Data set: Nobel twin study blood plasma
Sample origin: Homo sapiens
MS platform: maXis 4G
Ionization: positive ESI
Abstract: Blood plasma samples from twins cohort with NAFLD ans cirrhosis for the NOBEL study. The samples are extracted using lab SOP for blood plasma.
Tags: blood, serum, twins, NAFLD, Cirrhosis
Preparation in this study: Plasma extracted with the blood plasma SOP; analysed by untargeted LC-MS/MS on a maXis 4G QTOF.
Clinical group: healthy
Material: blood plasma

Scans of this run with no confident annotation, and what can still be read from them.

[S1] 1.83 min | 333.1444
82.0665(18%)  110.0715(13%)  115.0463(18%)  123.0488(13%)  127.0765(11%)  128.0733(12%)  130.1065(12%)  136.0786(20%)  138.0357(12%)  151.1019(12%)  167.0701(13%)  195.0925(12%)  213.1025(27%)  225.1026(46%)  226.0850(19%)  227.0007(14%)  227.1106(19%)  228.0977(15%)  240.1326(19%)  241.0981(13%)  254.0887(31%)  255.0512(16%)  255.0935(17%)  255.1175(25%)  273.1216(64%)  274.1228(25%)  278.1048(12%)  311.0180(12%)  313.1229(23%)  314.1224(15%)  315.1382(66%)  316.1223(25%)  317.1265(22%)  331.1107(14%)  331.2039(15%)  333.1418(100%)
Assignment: Fragments with one fitting formula: 110.0715 C5H8N3+.

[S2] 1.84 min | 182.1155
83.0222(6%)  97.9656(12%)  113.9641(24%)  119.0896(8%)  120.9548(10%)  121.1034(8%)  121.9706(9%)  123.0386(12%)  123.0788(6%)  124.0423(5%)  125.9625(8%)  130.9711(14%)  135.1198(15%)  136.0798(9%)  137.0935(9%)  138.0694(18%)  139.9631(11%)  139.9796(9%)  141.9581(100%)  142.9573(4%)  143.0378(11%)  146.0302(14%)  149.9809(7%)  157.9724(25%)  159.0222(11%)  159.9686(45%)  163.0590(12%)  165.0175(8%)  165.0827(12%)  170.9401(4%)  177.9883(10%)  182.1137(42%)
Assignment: Tentative composition C8H17NNaO2+. This ion alone may not settle the call. Some main peaks are unassigned, so the spectrum may be mixed.

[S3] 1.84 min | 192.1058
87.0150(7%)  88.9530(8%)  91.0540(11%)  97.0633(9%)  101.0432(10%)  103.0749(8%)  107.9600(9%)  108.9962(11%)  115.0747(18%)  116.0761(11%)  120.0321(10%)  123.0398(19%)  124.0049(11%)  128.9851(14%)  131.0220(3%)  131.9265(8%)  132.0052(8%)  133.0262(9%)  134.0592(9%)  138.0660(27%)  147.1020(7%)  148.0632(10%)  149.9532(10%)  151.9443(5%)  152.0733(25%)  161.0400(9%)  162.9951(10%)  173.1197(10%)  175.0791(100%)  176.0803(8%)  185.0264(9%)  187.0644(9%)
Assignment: Tentative composition C8H18NO2S+.
Fragment ions: 91.0540: C7H7+; 103.0749: C5H11O2+ (loss of C3H7NS); 115.0747: C6H11O2+ (loss of C2H7NS); 152.0733: C5H14NO2S+ (loss of C3H4); 175.0791: C8H15O2S+ (loss of NH3)

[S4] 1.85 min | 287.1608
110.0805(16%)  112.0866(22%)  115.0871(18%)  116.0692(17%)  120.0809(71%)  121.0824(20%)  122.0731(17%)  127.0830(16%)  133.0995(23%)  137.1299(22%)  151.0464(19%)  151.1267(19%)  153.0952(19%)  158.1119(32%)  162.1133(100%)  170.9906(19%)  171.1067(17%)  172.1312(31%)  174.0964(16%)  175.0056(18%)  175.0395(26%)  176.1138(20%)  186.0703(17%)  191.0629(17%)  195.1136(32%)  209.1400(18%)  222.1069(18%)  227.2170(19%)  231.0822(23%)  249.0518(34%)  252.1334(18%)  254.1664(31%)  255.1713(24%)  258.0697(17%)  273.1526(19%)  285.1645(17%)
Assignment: Fragments with one fitting formula: 162.1133 C7H16NO3+, 120.0809 C8H10N+, 115.0871 C5H11N2O+, 112.0866 C5H10N3+.

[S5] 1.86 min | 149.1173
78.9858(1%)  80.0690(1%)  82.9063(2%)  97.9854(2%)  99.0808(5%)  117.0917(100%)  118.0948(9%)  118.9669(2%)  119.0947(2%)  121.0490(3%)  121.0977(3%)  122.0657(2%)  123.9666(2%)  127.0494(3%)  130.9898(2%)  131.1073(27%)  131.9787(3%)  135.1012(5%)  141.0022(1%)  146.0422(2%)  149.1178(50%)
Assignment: Ion C7H17O3+, likely [M+H]+ of C7H16O3; structure open. A better scan would help confirm this.
Fragment ions: 99.0808: C6H11O+ (loss of CH6O2); 117.0917: C6H13O2+ (loss of CH4O); 131.1073: C7H15O2+ (loss of H2O); 135.1012: C6H15O3+ (loss of CH2); 149.1178: C7H17O3+ precursor
Candidates for C7H16O3 [M+H]+, with the chance of each: 1-ethoxy-2-(2-methoxyethoxy)ethane, CCOCCOCCOC: 13%; 4,5-dimethoxypentan-1-ol, COCC(CCCO)OC: 4%; something else: 83%

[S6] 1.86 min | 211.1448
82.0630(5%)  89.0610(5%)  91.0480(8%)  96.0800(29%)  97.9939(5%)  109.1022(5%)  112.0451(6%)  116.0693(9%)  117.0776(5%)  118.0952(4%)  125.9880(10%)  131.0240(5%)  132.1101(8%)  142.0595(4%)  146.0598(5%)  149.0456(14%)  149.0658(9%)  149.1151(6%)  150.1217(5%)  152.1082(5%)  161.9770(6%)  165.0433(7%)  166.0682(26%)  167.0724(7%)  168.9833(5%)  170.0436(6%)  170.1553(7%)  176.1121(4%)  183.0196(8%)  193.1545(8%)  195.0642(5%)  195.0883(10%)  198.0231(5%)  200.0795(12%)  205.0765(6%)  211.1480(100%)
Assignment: Not annotated.

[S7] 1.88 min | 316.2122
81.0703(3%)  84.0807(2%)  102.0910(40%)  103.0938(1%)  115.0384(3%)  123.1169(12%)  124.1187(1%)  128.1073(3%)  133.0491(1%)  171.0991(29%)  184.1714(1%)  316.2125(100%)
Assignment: Ion C16H30NO5+, likely [M+H]+ of C16H29NO5; structure open.
Fragment ions: 81.0703: C6H9+; 84.0807: C5H10N+; 102.0910: C5H12NO+; 115.0384: C5H7O3+; 123.1169: C9H15+; 128.1073: C7H14NO+; 316.2125: C16H30NO5+ precursor
Candidates for C16H29NO5 [M+H]+, with the chance of each: COC(=O)CCC(=O)OCCN1C(C)(C)CC(O)CC1(C)C: 6%; CC1(C)CC(OC(=O)CCCC(=O)O)CC(C)(C)N1CCO (in silico): 3%; COC(=O)CCC(=O)OC1CC(C)(C)N(CCO)C(C)(C)C1 (in silico): 3%; something else: 88%

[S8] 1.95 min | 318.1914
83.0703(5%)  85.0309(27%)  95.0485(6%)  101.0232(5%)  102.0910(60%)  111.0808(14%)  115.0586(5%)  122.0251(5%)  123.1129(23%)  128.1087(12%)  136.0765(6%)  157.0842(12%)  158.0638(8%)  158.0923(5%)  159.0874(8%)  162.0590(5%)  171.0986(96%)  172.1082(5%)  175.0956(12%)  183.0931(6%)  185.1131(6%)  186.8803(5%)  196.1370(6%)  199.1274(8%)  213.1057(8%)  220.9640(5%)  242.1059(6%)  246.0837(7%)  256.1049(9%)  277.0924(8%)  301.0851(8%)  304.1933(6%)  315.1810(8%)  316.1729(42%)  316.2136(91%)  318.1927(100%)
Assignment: Tentative composition C15H28NO6+. A better scan would help confirm this.
